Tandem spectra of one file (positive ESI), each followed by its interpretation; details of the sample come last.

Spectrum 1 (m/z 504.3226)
319.1086 (7, C17H20O4P+), 375.1714 (100, C21H28O4P+), 431.2337 (63, C25H36O4P+ (C4H11N lost)), 487.2968 (19, C29H44O4P+ (NH3 lost))
Which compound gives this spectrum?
Ion formula probably C29H47NO4P+. Estimated probability 0.59. Retention 345 s.
Candidates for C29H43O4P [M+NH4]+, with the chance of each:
  0.47 CC(C)(C)c1cc2c(c(C(C)(C)C)c1)OP(=O)(O)Oc1c(cc(C(C)(C)C)cc1C(C)(C)C)C2
  0.53 something else

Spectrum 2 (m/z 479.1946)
117.0098 (50), 127.0153 (47, C2H8O4P+), 147.0205 (41, C5H8O3P+), 147.0796 (1), 159.0203 (4), 161.0361 (1), 165.0309 (4), 172.9762 (2), 179.0466 (28, C6H12O4P+), 188.9712 (2), 193.0619 (1), 195.0415 (10, C6H12O5P+), 197.0571 (2), 206.9816 (5, C2H9O7P2+), 209.0572 (23, C7H14O5P+), 211.0517 (8, C10H12O3P+), 213.0517 (1), 215.0827 (3), 227.0678 (13), 243.0179 (28, C6H13O6P2+), 259.0127 (1), 267.1143 (4), 273.0285 (100, C7H15O7P2+), 297.1242 (2), 323.1766 (13, C18H28O3P+), 353.1875 (20, C19H30O4P+), 419.2466 (2), 479.1946 (18, C21H37O8P2+ precursor)
Which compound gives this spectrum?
Likely formula C21H36O8P2 ([M+H]+, ion C21H37O8P2+). Estimated probability 0.81. Retention 385 s.
Candidates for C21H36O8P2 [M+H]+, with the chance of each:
  0.13 COP(=O)(OC)OCC1(CO)COP(Oc2ccc(C(C)(C)C)cc2C(C)(C)C)OC1 (in silico)
  0.87 something else

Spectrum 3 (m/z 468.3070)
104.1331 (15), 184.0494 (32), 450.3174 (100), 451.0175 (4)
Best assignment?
Composition C22H47NO7P+; not identified further. Much of the strong signal is not assigned to this ion. Retention 368 s.

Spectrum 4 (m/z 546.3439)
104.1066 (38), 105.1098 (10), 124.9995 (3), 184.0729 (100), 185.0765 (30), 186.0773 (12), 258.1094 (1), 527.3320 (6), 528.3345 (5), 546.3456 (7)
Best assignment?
Ion formula probably C28H51NO7P+. The selected precursor is its M+2 isotope peak. Estimated probability 0.54. Retention 398 s.

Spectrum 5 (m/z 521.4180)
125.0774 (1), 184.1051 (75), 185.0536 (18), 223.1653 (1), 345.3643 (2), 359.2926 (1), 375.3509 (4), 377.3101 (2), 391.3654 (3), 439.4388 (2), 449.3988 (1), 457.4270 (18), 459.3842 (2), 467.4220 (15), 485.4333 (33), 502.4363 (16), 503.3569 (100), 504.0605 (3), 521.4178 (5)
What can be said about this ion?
Ion formula probably C32H57O5+. This scan alone may not settle the call. Much of the strong signal is not assigned to this ion. Retention 388 s.

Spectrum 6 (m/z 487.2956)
263.0458 (1), 319.1086 (19, C17H20O4P+), 375.1715 (100, C21H28O4P+), 431.2335 (15, C25H36O4P+ (C4H8 lost))
Annotation?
[M+H]+ of C29H43O4P; best candidate, uncertain: CC(C)(C)c1cc2c(c(C(C)(C)C)c1)OP(=O)(O)Oc1c(cc(C(C)(C)C)cc1C(C)(C)C)C2. Class: Organic phosphoric acids and derivatives. Estimated probability 0.54. Retention 370 s.
Candidates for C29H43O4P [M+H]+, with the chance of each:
  0.54 CC(C)(C)c1cc2c(c(C(C)(C)C)c1)OP(=O)(O)Oc1c(cc(C(C)(C)C)cc1C(C)(C)C)C2
  0.04 CC(C)(C)c1ccc2c(C(C)(C)C)c1Cc1c(C(C)(C)C)ccc(c1C(C)(C)C)OP(=O)(O)O2
  0.04 COP1(=O)Oc2c(cc(C(C)(C)C)cc2C(C)(C)C)-c2cc(C(C)(C)C)cc(C(C)(C)C)c2O1
  0.04 CC(C)(C)c1cc2c(c(C(C)(C)C)c1)Cc1c(cc(C(C)(C)C)cc1C(C)(C)C)OP(=O)(O)O2
  0.34 something else

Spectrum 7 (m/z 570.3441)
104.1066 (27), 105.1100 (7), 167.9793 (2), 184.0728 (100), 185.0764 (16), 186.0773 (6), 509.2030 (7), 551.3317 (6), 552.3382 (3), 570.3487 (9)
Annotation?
Likely the lipid LPC 22:6 (C30H50NO7P, [M+H]+). The selected precursor is its M+2 isotope peak. Estimated probability 0.74. Retention 396 s.

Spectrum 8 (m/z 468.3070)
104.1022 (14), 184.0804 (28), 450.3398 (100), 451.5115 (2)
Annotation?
Composition C22H47NO7P+; not identified further. Much of the strong signal is not assigned to this ion. Retention 377 s.

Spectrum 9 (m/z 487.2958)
263.0461 (1), 319.1087 (19, C17H20O4P+), 375.1714 (100, C21H28O4P+), 431.2336 (15, C25H36O4P+ (C4H8 lost))
What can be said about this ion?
[M+H]+ of C29H43O4P; best candidate, uncertain: CC(C)(C)c1cc2c(c(C(C)(C)C)c1)OP(=O)(O)Oc1c(cc(C(C)(C)C)cc1C(C)(C)C)C2. Class: Organic phosphoric acids and derivatives. Estimated probability 0.54. Retention 352 s.
Candidates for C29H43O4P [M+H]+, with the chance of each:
  0.54 CC(C)(C)c1cc2c(c(C(C)(C)C)c1)OP(=O)(O)Oc1c(cc(C(C)(C)C)cc1C(C)(C)C)C2
  0.04 CC(C)(C)c1ccc2c(C(C)(C)C)c1Cc1c(C(C)(C)C)ccc(c1C(C)(C)C)OP(=O)(O)O2
  0.04 COP1(=O)Oc2c(cc(C(C)(C)C)cc2C(C)(C)C)-c2cc(C(C)(C)C)cc(C(C)(C)C)c2O1
  0.04 CC(C)(C)c1cc2c(c(C(C)(C)C)c1)Cc1c(cc(C(C)(C)C)cc1C(C)(C)C)OP(=O)(O)O2
  0.34 something else

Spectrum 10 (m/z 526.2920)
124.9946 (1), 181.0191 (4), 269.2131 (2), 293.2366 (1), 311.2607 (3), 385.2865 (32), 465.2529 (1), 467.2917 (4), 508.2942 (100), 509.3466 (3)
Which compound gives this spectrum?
Ion formula probably C30H36N7O2+. This scan alone may not settle the call. Much of the strong signal is not assigned to this ion. Retention 401 s.

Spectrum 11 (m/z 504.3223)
319.1082 (7, C17H20O4P+), 375.1713 (100, C21H28O4P+), 431.2336 (69, C25H36O4P+ (C4H11N lost)), 487.2966 (19, C29H44O4P+ (NH3 lost))
What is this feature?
Ion formula probably C29H47NO4P+. Estimated probability 0.59. Retention 353 s.
Candidates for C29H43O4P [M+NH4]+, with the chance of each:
  0.47 CC(C)(C)c1cc2c(c(C(C)(C)C)c1)OP(=O)(O)Oc1c(cc(C(C)(C)C)cc1C(C)(C)C)C2
  0.53 something else

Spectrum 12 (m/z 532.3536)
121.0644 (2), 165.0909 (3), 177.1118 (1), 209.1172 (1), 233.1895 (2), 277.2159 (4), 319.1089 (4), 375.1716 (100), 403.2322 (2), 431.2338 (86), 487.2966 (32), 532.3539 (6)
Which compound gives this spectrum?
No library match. Formula candidates: C31H51NO4P+ 0.37. Neutral losses: C2H7N to 487.2966. Retention 358 s.

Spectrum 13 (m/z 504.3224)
319.1087 (6, C17H20O4P+), 375.1714 (100, C21H28O4P+), 431.2336 (66, C25H36O4P+ (C4H11N lost)), 487.2964 (19, C29H44O4P+ (NH3 lost))
What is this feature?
Ion formula probably C29H47NO4P+. Estimated probability 0.59. Retention 362 s.
Candidates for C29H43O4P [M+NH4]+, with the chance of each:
  0.47 CC(C)(C)c1cc2c(c(C(C)(C)C)c1)OP(=O)(O)Oc1c(cc(C(C)(C)C)cc1C(C)(C)C)C2
  0.53 something else

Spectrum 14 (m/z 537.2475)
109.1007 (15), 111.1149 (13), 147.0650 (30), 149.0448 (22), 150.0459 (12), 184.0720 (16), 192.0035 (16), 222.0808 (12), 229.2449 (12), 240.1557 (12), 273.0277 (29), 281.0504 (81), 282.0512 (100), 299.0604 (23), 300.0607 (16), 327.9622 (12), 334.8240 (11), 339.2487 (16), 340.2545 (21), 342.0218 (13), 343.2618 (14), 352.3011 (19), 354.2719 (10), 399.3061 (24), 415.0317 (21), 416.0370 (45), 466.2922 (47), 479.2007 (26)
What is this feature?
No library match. No formula scored well. Low-mass fragments fit 147.0650 C6H11O4+, 109.1007 C8H13+. Retention 381 s.

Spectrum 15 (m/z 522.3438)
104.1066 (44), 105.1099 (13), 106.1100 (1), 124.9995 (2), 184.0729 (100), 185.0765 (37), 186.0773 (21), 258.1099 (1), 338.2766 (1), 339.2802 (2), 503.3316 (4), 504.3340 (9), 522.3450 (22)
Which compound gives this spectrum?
Tentatively the lipid LPC 18:2 (C26H50NO7P, [M+H]+). The selected precursor is its M+2 isotope peak. Estimated probability 0.53. Retention 405 s.

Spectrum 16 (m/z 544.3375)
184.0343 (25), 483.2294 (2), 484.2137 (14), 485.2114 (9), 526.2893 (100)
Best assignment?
Composition C28H51NO7P+; not identified further. This scan alone may not settle the call. Much of the strong signal is not assigned to this ion. Retention 410 s.

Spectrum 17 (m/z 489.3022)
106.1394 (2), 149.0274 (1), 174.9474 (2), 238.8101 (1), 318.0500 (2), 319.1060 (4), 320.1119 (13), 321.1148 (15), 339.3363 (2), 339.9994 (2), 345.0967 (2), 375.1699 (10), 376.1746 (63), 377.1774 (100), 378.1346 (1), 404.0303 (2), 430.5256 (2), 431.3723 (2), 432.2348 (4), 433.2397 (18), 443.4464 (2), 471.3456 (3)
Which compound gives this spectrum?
Ion formula probably C29H44O4P+. The selected precursor is its M+2 isotope peak. Retention 365 s.

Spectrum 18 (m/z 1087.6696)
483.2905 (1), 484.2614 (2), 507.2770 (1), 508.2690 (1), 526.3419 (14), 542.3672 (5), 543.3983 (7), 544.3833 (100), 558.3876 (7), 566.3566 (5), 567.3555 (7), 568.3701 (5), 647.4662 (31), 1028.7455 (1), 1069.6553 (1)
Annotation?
Composition C56H101N2O14P2+; not identified further. This scan alone may not settle the call. Much of the strong signal is not assigned to this ion. Retention 404 s.

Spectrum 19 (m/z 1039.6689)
104.1067 (58, C5H14NO+), 105.1100 (3), 124.9997 (3), 184.0731 (100, C5H15NO4P+), 185.0766 (5), 258.1100 (3), 337.2735 (2), 502.3294 (17), 503.3328 (6), 520.3397 (90), 521.3422 (30), 522.3449 (2), 534.3551 (1)
What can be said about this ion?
Ion formula probably C52H101N2O14P2+. Class: Glycerophospholipids. Estimated probability 0.84. Retention 406 s.

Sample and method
Source: Homo sapiens
MS platform: LTQ Velos ETD
Material: blood plasma
Method: LC-MS/MS lipidomics positive mode
Clinical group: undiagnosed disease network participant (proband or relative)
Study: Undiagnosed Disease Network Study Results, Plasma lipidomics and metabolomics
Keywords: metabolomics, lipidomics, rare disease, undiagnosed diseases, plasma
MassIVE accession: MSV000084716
